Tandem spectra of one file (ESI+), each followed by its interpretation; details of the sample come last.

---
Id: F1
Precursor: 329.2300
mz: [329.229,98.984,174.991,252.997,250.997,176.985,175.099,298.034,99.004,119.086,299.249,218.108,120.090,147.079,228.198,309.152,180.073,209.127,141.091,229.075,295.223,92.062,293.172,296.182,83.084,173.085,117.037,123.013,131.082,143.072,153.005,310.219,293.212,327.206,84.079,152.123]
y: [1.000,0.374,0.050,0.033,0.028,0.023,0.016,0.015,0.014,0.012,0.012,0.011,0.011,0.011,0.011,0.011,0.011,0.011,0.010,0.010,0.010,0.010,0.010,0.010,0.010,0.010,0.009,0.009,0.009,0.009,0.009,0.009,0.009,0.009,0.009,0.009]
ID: Ion formula probably C18H33O5+. This scan alone may not settle the call. Observed at 4.9 min.

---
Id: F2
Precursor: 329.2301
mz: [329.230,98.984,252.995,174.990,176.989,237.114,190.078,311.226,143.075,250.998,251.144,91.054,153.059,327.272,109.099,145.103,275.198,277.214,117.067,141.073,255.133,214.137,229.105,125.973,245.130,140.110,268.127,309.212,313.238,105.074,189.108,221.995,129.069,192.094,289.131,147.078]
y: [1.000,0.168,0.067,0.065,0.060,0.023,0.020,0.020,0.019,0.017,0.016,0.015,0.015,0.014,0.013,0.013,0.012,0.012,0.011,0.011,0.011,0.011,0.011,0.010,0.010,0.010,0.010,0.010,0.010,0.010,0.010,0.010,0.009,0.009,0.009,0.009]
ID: Ion formula probably C18H33O5+. This scan alone may not settle the call. Observed at 4.9 min.

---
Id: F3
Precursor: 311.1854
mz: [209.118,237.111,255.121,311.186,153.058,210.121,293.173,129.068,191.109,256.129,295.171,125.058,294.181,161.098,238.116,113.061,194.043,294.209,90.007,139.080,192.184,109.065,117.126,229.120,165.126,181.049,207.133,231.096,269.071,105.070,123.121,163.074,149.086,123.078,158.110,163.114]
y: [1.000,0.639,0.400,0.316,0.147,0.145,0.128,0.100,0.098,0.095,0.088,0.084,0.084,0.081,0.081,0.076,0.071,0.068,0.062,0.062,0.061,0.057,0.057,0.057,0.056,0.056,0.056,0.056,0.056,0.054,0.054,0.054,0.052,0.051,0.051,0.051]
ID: Ion formula probably C17H27O5+. (p = 0.59). Observed at 4.8 min.
Fragment ions: 311.186 C17H27O5+ precursor; 293.173 C17H25O4+ (H2O lost); 255.121 C13H19O5+ (C4H8 lost); 237.111 C13H17O4+ (C4H10O lost); 209.118 C12H17O3+; 181.049 C9H9O4+; 165.126 C11H17O+; 117.126 C7H17O+; 109.065 C7H9O+; 105.070 C8H9+

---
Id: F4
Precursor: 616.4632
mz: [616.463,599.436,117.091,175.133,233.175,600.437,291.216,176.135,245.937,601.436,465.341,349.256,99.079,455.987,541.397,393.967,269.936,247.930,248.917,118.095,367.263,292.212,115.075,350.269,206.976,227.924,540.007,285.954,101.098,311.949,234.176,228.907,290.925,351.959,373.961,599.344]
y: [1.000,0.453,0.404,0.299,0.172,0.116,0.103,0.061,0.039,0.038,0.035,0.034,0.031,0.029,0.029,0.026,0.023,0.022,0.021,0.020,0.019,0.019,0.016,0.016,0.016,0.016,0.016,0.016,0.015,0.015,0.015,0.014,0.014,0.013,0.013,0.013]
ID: Likely PPG (10), CC(O)COC(C)COC(C)COC(C)COC(C)COC(C)COC(C)COC(C)COC(C)COC(C)CO (C30H62O11, [M+NH4]+). Class: Organooxygen compounds. (p = 0.73). Observed at 5.0 min.
Structure candidates for C30H62O11 [M+NH4]+, most likely first: 0.73 PPG (10), CC(O)COC(C)COC(C)COC(C)COC(C)COC(C)COC(C)COC(C)COC(C)COC(C)CO; 0.07 CC(O)COC(C)COC(C)COC(C)COC(C)COCC(C)OCC(C)OCC(C)OCC(C)OCC(C)O; 0.20 something else
Fragment ions: 616.463 C30H66NO11+ precursor; 599.436 C30H63O11+ (NH3 lost); 292.212 C14H30NO5+; 291.216 C15H31O5+; 233.175 C12H25O4+; 175.133 C9H19O3+; 117.091 C6H13O2+

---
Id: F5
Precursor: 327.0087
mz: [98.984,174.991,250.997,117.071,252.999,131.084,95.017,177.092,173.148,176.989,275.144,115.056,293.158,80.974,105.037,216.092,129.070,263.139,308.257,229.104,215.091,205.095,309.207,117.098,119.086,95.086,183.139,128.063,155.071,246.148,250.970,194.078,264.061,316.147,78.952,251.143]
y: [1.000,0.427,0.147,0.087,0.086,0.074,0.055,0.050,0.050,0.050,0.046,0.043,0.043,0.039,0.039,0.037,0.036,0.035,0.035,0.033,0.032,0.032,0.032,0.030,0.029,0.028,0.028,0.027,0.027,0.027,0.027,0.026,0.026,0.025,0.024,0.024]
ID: C9H19Cl3O4P+; most likely C9H18Cl3O4P as [M+H]+. No structure assigned. Observed at 4.9 min.

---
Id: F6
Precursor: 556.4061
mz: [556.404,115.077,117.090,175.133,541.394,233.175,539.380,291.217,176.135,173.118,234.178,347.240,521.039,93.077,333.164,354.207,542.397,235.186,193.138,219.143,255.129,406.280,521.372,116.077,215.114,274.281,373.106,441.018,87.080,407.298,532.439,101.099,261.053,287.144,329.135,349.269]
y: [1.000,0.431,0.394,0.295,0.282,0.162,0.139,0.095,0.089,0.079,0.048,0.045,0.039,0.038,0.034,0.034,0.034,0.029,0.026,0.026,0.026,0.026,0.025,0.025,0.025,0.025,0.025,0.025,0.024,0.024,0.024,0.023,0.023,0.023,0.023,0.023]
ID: Ion formula probably C27H58NO10+. This ion alone may not settle the call. (p = 0.64). Observed at 4.8 min.
Fragment ions: 556.404 C27H58NO10+ precursor; 539.380 C27H55O10+ (NH3 lost); 407.298 C21H43O7+; 291.217 C15H31O5+; 233.175 C12H25O4+; 175.133 C9H19O3+; 117.090 C6H13O2+; 87.080 C5H11O+

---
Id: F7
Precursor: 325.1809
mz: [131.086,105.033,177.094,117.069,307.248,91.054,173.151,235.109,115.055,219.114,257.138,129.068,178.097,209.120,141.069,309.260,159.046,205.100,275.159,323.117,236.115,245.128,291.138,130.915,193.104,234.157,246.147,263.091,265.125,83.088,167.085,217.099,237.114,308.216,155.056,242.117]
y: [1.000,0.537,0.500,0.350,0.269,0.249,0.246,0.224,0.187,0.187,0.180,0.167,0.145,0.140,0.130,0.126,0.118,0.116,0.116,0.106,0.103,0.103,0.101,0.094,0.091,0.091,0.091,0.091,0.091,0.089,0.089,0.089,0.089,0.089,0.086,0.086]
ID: Ion formula probably C21H25O3+. Observed at 4.8 min.

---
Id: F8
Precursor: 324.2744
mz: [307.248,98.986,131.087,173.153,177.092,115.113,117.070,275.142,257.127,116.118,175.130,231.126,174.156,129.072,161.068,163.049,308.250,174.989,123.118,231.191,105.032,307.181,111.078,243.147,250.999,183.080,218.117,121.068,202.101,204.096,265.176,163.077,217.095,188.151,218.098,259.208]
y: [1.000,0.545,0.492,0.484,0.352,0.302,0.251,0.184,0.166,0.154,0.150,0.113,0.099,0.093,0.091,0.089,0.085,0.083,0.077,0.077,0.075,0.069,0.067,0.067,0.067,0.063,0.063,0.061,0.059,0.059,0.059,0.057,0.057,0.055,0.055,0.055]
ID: Ion formula probably C16H38NO5+. The call may need more than this one scan. Observed at 4.9 min.

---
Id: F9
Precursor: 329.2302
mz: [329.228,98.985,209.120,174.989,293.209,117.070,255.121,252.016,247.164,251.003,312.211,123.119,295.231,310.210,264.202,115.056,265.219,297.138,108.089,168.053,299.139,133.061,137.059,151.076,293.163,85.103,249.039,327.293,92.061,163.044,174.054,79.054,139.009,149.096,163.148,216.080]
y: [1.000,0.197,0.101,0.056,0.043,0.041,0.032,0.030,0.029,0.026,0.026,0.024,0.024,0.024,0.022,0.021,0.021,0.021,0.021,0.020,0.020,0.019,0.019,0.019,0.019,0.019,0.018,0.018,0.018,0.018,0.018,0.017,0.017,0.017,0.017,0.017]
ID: Neutral losses: 2 H2O to 293.209. Low-mass fragments fit 163.148 C12H19+, 117.070 C9H9+, 79.054 C6H7+. No formula scored well. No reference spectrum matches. Observed at 4.8 min.

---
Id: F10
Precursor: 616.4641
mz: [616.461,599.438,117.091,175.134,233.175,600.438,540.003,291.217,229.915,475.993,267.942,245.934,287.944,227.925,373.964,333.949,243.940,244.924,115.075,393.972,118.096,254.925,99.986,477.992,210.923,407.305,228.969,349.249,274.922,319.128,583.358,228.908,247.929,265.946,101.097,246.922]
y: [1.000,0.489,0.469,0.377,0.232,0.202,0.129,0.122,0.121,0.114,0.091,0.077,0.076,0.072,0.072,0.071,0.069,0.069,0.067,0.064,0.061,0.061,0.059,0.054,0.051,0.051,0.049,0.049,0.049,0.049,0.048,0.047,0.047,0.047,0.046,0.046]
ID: Likely PPG (10), CC(O)COC(C)COC(C)COC(C)COC(C)COC(C)COC(C)COC(C)COC(C)COC(C)CO (C30H62O11, [M+NH4]+). Observed at 4.9 min.

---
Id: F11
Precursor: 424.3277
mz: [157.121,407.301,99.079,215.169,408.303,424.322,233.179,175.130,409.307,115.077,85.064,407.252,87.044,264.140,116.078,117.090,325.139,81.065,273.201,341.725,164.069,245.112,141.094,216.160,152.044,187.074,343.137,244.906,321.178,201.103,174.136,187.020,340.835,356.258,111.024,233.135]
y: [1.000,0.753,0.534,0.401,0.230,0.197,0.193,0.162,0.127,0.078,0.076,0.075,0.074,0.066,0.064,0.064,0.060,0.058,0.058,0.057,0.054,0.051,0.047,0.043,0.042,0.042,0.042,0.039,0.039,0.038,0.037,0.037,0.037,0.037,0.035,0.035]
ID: Neutral losses: NH3 to 407.301. Formula candidates: C21H46NO7+ (46% of fragment height). Top candidate: [M+NH4]+ of C21H42O7. If C21H46NO7+: main product ions: 407.301 C21H43O7+, 216.160 C11H22NO3+, 164.069 C9H10NO2+, 157.121 C9H17O2+, 117.090 C6H13O2+, 99.079 C6H11O+, 87.044 C4H7O2+, 85.064 C5H9O+. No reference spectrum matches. Observed at 5.0 min.

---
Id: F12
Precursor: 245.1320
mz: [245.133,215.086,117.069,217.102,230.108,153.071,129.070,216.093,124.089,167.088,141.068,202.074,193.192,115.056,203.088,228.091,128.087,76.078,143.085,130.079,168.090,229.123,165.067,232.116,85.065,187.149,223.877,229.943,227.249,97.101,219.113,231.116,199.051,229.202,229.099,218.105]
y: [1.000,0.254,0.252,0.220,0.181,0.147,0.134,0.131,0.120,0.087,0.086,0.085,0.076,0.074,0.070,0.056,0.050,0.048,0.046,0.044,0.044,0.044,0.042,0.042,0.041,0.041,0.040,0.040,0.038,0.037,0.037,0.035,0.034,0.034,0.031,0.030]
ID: Ion formula C19H17+; adduct and structure open. Observed at 5.0 min.

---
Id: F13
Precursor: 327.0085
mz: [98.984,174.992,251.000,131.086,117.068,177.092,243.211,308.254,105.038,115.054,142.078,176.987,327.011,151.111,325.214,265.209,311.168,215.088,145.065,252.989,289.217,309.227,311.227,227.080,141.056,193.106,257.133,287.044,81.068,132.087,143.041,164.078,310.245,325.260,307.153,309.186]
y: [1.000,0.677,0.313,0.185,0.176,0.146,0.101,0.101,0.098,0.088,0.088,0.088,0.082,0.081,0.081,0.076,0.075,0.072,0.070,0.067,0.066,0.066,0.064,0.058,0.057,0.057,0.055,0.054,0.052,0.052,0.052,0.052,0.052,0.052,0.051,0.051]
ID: Ion formula C9H19Cl3O4P+; adduct and structure open. Observed at 4.9 min.

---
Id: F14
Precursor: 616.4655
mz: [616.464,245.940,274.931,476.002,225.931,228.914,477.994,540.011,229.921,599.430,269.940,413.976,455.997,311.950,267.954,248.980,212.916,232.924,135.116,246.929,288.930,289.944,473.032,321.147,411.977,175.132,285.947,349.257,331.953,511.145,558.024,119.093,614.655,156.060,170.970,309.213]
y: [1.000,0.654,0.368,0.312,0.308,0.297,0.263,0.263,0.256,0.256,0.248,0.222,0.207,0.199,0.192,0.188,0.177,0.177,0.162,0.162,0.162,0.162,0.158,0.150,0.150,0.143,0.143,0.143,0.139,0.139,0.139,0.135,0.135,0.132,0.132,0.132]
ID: Ion formula C30H66NO11+; adduct and structure open. This scan alone may not settle the call. Some main peaks are unassigned, so the spectrum may be mixed. Observed at 4.9 min.

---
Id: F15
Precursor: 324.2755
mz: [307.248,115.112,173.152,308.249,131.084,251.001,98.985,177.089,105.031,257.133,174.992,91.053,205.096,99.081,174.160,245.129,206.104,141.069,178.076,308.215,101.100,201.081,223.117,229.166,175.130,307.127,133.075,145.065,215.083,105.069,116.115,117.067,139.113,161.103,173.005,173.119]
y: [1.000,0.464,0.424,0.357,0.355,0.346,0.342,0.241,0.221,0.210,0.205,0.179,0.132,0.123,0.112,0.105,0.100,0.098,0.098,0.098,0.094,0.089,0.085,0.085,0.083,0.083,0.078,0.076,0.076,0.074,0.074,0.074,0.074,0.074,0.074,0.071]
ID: Neutral losses: NH3 to 307.248. Formula candidates: C17H34N5O+ (48% of fragment height). Top candidate: [M+H]+ of C17H33N5O. If C17H34N5O+: peaks explained: 307.248 C17H31N4O+, 174.160 C8H20N3O+, 145.065 C10H9O+, 141.069 C11H9+, 133.075 C8H9N2+, 115.112 C7H15O+, 99.081 C6H11O+. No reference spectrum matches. Observed at 4.9 min.

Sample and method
Acquired on: maXis
Study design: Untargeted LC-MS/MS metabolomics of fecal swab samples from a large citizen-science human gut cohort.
Run type: blank
Data set: AmericanGut3K dataset
